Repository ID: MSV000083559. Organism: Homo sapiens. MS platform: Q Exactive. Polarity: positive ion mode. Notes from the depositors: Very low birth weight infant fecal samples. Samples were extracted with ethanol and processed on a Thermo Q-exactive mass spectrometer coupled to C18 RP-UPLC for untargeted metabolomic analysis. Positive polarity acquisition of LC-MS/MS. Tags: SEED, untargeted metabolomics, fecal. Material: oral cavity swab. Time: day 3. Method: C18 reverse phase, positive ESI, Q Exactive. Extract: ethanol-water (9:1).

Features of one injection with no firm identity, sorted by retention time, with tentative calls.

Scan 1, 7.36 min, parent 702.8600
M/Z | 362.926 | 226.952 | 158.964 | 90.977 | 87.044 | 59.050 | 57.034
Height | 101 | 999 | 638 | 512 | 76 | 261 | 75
By mass alone: 87.044 C4H7O2+, 59.050 C3H7O+, 57.034 C3H5O+.

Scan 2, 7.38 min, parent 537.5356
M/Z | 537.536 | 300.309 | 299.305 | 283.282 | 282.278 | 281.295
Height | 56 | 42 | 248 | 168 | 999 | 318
[M+H]+ of C34H68N2O2; a weak lead is N-[2-(hexadecanoylamino)ethyl]hexadecanamide, CCCCCCCCCCCCCCCC(=O)NCCNC(=O)CCCCCCCCCCCCCCC or something close to it. Class: Fatty Acyls.
Fragment ions: 281.295 C18H37N2+; 282.278 C18H36NO+; 299.305 C18H39N2O+; 537.536 precursor
Ranked candidates for C34H68N2O2 [M+H]+: 0.68 N-[2-(hexadecanoylamino)ethyl]hexadecanamide, CCCCCCCCCCCCCCCC(=O)NCCNC(=O)CCCCCCCCCCCCCCC; 0.32 other

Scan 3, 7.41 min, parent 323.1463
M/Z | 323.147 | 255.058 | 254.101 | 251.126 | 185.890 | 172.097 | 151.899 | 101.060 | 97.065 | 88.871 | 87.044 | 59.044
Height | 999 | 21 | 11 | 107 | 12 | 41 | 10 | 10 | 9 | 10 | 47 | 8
By mass alone: 87.044 C4H7O2+.

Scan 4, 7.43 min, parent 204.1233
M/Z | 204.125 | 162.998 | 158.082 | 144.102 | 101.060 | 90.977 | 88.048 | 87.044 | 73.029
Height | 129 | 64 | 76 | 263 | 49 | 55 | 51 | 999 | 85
Ion formula probably C9H18NO4+.
Fragment ions: 73.029 C3H5O2+; 87.044 C4H7O2+; 101.060 C5H9O2+; 144.102 C7H14NO2+ loss of C2H4O2; 158.082 C7H12NO3+ loss of C2H6O; 204.125 precursor

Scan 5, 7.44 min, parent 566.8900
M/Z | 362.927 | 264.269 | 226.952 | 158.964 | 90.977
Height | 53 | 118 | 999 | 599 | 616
Reads as inorganic or metal-containing ion.

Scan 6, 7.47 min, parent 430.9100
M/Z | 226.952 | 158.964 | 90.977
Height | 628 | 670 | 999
Reads as inorganic or metal-containing ion.

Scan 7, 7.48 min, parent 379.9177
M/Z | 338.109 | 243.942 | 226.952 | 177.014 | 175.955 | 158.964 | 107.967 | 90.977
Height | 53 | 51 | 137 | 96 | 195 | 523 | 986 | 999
Reads as inorganic or metal-containing ion.

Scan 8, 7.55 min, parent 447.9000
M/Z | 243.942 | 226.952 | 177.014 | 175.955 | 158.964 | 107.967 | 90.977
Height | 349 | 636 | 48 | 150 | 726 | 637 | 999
Reads as inorganic or metal-containing ion.

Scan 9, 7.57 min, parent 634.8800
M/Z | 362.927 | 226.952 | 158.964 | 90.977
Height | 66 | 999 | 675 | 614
Reads as inorganic or metal-containing ion.

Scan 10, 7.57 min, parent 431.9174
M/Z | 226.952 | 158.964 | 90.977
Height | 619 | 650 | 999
Reads as inorganic or metal-containing ion.

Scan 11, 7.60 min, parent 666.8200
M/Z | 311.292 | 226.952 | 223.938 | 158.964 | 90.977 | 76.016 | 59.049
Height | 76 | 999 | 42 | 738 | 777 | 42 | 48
Reads as inorganic or metal-containing ion.

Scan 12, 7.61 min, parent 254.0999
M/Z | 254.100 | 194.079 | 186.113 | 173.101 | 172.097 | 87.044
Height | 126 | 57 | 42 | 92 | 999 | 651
Tentatively 2-[acetyl(2-acetyloxyethyl)amino]ethyl acetate, CC(=O)OCCN(CCOC(C)=O)C(C)=O (C10H17NO5, [M+Na]+). Class: Carboxylic acids and derivatives.
Fragment ions: 87.044 C4H7O2+; 172.097 C8H14NO3+ loss of C2H3NaO2; 186.113 C9H16NO3+ loss of CHNaO2; 194.079 C8H13NNaO3+ loss of C2H4O2; 254.100 precursor
Ranked candidates for C10H17NO5 [M+Na]+: 0.65 2-[acetyl(2-acetyloxyethyl)amino]ethyl acetate, CC(=O)OCCN(CCOC(C)=O)C(C)=O; 0.35 other

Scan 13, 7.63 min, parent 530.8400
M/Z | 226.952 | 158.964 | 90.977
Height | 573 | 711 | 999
Reads as salt cluster ion (C5H9O12Cl2Na7K+).

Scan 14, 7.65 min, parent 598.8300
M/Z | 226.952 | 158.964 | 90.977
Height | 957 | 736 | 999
Reads as inorganic or metal-containing ion.

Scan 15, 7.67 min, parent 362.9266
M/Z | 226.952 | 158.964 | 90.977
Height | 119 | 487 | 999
Reads as salt cluster ion (C5H5O10Na6+).

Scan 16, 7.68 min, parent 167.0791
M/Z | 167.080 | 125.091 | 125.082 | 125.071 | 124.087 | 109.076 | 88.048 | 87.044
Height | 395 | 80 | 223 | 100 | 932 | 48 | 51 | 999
By mass alone: 125.082 C5H9N4+, 87.044 C4H7O2+.

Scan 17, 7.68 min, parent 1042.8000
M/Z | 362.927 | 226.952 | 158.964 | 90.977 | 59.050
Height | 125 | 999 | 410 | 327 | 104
Reads as salt cluster ion (C15H11O26F6Na14+).

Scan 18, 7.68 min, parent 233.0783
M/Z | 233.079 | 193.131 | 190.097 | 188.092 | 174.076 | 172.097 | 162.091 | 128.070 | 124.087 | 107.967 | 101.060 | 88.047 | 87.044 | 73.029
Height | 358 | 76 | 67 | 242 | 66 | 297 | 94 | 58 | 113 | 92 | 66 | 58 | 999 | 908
Ion formula probably C11H14NaO4+.
Fragment ions: 73.029 C3H5O2+; 87.044 C4H7O2+; 101.060 C5H9O2+; 233.079 precursor

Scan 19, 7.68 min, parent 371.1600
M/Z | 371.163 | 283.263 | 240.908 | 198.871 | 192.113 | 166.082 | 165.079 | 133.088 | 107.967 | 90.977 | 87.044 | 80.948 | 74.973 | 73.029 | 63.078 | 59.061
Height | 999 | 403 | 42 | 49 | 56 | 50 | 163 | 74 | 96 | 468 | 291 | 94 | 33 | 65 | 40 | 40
By mass alone: 87.044 C4H7O2+, 73.029 C3H5O2+, 59.061 C2H7N2+.
